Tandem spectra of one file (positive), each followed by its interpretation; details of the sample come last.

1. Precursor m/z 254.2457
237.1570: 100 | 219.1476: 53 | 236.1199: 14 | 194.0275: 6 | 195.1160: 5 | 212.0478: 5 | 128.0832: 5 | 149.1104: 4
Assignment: Composition C16H32NO+; not identified further. This scan alone may not settle the call. Some main peaks are unassigned, so the spectrum may be mixed. Elutes at 78.9 min.

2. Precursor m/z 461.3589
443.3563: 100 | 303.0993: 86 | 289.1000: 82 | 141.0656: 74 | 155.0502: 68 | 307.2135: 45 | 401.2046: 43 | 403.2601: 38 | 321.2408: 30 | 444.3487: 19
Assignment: Tentative composition C29H49O4+. This scan alone may not settle the call. Some main peaks are unassigned, so the spectrum may be mixed. Elutes at 79.1 min.

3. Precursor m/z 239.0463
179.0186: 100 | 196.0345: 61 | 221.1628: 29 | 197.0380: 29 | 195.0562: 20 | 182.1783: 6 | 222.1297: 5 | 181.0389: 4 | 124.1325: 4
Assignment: Likely inorganic or metal-containing ion. This scan alone may not settle the call. Elutes at 78.6 min.

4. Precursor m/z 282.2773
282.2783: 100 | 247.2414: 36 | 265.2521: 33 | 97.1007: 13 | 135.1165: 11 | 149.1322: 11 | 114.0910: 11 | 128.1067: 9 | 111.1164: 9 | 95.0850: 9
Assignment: Tentatively the lipid FA 18:1 amide (C18H35NO, [M+H]+). Elutes at 78.2 min.
Assigned peaks: 95.0850: C7H11+; 97.1007: C7H13+; 111.1164: C8H15+; 114.0910: C6H12NO+; 128.1067: C7H14NO+; 135.1165: C10H15+; 149.1322: C11H17+; 247.2414: C18H31+; 265.2521: C18H33O+; 282.2783: precursor

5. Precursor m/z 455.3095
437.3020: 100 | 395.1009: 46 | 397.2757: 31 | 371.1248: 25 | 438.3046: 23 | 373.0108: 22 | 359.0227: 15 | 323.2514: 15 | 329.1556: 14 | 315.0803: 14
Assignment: Tentative composition C27H44NaO4+. Elutes at 78.1 min.

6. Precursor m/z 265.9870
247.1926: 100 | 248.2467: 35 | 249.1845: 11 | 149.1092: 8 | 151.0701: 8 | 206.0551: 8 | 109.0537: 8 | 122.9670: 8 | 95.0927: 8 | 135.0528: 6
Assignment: Likely inorganic or metal-containing ion. This scan alone may not settle the call. Elutes at 79.4 min.

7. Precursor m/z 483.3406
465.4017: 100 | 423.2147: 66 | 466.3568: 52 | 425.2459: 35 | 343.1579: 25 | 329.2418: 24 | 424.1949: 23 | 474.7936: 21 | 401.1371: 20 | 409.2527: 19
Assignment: Tentative composition C29H48NaO4+. This scan alone may not settle the call. Elutes at 78.1 min.

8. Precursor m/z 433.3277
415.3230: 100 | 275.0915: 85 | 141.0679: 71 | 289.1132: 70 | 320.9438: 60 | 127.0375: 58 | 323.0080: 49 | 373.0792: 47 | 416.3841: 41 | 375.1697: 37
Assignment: Tentative composition C27H45O4+. Some main peaks are unassigned, so the spectrum may be mixed. Elutes at 78.7 min.

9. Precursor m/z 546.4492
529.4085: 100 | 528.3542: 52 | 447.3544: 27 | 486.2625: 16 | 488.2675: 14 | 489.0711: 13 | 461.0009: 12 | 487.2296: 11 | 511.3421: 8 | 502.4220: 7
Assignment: Tentative composition C34H60NO4+. This scan alone may not settle the call. Elutes at 79.0 min.

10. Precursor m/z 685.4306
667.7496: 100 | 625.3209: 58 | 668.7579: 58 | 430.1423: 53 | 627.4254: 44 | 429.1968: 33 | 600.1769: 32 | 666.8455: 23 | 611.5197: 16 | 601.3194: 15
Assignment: Composition C42H63NaO4P+; not identified further. Another ion of the same compound would help confirm this. Elutes at 79.3 min.

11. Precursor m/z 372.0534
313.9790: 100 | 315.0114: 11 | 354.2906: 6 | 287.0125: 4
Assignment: Likely inorganic or metal-containing ion. This scan alone may not settle the call. Elutes at 78.9 min.

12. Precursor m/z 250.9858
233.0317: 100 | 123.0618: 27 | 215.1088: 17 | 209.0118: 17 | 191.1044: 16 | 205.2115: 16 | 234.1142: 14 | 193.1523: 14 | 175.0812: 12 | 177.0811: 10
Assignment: Likely inorganic or metal-containing ion. This scan alone may not settle the call. Elutes at 78.5 min.

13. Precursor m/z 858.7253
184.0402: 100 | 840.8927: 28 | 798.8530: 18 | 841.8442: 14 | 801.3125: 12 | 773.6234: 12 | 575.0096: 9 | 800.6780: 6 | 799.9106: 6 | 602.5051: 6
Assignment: Tentative composition C50H101NO7P+. Another ion of the same compound would help confirm this. Elutes at 78.4 min.

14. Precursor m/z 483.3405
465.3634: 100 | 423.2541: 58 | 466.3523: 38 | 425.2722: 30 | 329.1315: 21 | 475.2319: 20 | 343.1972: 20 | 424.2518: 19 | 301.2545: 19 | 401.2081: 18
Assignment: Composition C29H48NaO4+; not identified further. This scan alone may not settle the call. Elutes at 79.2 min.

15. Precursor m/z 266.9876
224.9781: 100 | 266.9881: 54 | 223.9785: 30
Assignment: Likely inorganic or metal-containing ion. Elutes at 77.9 min.

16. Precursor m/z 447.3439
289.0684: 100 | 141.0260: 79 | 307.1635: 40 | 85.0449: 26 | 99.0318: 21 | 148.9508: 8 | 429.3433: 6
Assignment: Tentative composition C28H47O4+. This scan alone may not settle the call. Some main peaks are unassigned, so the spectrum may be mixed. Elutes at 78.2 min.

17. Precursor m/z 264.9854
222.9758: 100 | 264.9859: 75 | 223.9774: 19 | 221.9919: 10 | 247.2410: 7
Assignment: Neutral losses: C2H2O to 222.9758. Tentative formulas, best first: C4H11O9P2+ (score 0.09, explains 26%). Elutes at 79.5 min.

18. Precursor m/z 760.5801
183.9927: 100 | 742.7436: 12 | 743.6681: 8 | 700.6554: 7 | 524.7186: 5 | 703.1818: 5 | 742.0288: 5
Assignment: Tentative composition C42H83NO8P+. This scan alone may not settle the call. Elutes at 78.5 min.

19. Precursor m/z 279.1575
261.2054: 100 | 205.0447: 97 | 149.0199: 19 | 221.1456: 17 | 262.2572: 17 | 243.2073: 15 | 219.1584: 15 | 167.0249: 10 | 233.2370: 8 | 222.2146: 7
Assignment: Composition C16H23O4+; not identified further. This scan alone may not settle the call. Some main peaks are unassigned, so the spectrum may be mixed. Elutes at 78.8 min.

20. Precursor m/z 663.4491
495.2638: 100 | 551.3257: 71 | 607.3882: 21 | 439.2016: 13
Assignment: [M+H]+ of C42H63O4P; best candidate, uncertain: Tris(2,4-di-tert-butylphenyl)phosphate, CC(C)(C)c1ccc(OP(=O)(Oc2ccc(C(C)(C)C)cc2C(C)(C)C)Oc2ccc(C(C)(C)C)cc2C(C)(C)C)c(C(C)(C)C)c1. Likely class: Organic phosphoric acids and derivatives. Elutes at 79.4 min.
Assigned peaks: 439.2016: C26H32O4P+; 495.2638: C30H40O4P+; 551.3257: C34H48O4P+; 607.3882: C38H56O4P+
Candidates for C42H63O4P [M+H]+, with the chance of each: 54% Tris(2,4-di-tert-butylphenyl)phosphate, CC(C)(C)c1ccc(OP(=O)(Oc2ccc(C(C)(C)C)cc2C(C)(C)C)Oc2ccc(C(C)(C)C)cc2C(C)(C)C)c(C(C)(C)C)c1; 4% tris(3,5-ditert-butylphenyl) phosphate, CC(C)(C)c1cc(OP(=O)(Oc2cc(C(C)(C)C)cc(C(C)(C)C)c2)Oc2cc(C(C)(C)C)cc(C(C)(C)C)c2)cc(C(C)(C)C)c1; 42% none of these

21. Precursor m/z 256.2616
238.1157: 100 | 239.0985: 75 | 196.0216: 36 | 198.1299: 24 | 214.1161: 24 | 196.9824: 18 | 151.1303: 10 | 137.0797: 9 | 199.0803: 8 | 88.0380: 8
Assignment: Tentative composition C16H34NO+. Some main peaks are unassigned, so the spectrum may be mixed. Elutes at 78.3 min.

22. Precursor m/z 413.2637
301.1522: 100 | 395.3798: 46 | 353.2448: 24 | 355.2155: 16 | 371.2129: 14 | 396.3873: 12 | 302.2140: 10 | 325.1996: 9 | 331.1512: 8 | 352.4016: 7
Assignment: Tentative composition C24H38NaO4+. This scan alone may not settle the call. Elutes at 78.9 min.

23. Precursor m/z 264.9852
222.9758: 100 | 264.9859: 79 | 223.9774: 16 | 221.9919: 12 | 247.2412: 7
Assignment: Neutral losses: C2H2O to 222.9758. Tentative formulas, best first: C4H11O9P2+ (score 0.09, explains 25%). Elutes at 78.3 min.

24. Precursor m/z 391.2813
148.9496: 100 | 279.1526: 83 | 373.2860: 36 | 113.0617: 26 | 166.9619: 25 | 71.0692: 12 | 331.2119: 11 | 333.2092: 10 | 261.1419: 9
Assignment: Tentative composition C24H39O4+. Some main peaks are unassigned, so the spectrum may be mixed. Elutes at 77.9 min.

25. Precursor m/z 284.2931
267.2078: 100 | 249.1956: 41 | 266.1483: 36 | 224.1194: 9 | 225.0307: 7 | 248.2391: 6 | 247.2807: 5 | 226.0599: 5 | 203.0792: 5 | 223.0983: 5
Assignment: Tentative composition C18H38NO+. Some main peaks are unassigned, so the spectrum may be mixed. Elutes at 79.1 min.

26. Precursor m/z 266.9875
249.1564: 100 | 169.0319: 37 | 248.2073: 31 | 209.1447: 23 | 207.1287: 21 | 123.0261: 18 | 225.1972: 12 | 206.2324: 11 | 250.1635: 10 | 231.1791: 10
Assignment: Likely inorganic or metal-containing ion. This scan alone may not settle the call. Elutes at 79.0 min.

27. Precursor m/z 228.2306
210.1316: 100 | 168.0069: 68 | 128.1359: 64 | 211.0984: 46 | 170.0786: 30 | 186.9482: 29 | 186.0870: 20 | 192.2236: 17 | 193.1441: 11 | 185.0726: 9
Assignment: Tentative composition C14H30NO+. This spectrum alone may not be enough to confirm it. Some main peaks are unassigned, so the spectrum may be mixed. Elutes at 79.2 min.

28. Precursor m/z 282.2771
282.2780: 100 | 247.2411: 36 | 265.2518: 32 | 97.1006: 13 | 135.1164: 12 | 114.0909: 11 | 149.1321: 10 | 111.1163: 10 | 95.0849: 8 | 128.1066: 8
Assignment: Tentatively the lipid FA 18:1 amide (C18H35NO, [M+H]+). Elutes at 79.3 min.
Assigned peaks: 95.0849: C7H11+; 97.1006: C7H13+; 111.1163: C8H15+; 114.0909: C6H12NO+; 128.1066: C7H14NO+; 135.1164: C10H15+; 149.1321: C11H17+; 247.2411: C18H31+; 265.2518: C18H33O+; 282.2780: precursor

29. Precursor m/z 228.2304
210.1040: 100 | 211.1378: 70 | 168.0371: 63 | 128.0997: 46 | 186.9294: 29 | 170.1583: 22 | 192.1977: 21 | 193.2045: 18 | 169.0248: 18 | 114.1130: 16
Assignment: Tentative composition C14H30NO+. Some main peaks are unassigned, so the spectrum may be mixed. Elutes at 78.1 min.

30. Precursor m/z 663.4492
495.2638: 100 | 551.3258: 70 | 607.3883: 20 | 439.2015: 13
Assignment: [M+H]+ of C42H63O4P; best candidate, uncertain: Tris(2,4-di-tert-butylphenyl)phosphate, CC(C)(C)c1ccc(OP(=O)(Oc2ccc(C(C)(C)C)cc2C(C)(C)C)Oc2ccc(C(C)(C)C)cc2C(C)(C)C)c(C(C)(C)C)c1. Likely class: Organic phosphoric acids and derivatives. Elutes at 78.2 min.
Assigned peaks: 439.2015: C26H32O4P+; 495.2638: C30H40O4P+; 551.3258: C34H48O4P+; 607.3883: C38H56O4P+
Candidates for C42H63O4P [M+H]+, with the chance of each: 54% Tris(2,4-di-tert-butylphenyl)phosphate, CC(C)(C)c1ccc(OP(=O)(Oc2ccc(C(C)(C)C)cc2C(C)(C)C)Oc2ccc(C(C)(C)C)cc2C(C)(C)C)c(C(C)(C)C)c1; 4% tris(3,5-ditert-butylphenyl) phosphate, CC(C)(C)c1cc(OP(=O)(Oc2cc(C(C)(C)C)cc(C(C)(C)C)c2)Oc2cc(C(C)(C)C)cc(C(C)(C)C)c2)cc(C(C)(C)C)c1; 42% none of these

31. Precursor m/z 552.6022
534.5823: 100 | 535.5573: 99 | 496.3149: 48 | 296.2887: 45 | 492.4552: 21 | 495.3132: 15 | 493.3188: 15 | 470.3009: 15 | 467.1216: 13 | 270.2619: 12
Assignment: Tentative composition C37H78NO+. This scan alone may not settle the call. Elutes at 78.8 min.

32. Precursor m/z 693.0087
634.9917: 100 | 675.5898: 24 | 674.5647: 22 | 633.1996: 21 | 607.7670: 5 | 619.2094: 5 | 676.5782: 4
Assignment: Likely inorganic or metal-containing ion. This scan alone may not settle the call. Elutes at 78.4 min.

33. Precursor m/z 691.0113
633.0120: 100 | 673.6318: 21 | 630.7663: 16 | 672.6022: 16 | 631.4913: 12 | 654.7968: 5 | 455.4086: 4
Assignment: Likely inorganic or metal-containing ion. This scan alone may not settle the call. Elutes at 78.0 min.

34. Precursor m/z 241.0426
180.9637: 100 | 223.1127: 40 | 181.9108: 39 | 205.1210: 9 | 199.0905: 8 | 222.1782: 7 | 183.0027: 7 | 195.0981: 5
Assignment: Likely inorganic or metal-containing ion. This scan alone may not settle the call. Elutes at 78.6 min.

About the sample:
Source: Homo sapiens
MS platform: LTQ Orbitrap Velos
Preparation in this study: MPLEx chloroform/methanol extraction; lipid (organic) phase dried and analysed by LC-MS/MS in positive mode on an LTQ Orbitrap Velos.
Treatment: MERS-CoV delta4b mutant infection
Material: Calu-3 2B4 cells
Method: lipidomics, positive mode
Time: 24 hours
Dataset: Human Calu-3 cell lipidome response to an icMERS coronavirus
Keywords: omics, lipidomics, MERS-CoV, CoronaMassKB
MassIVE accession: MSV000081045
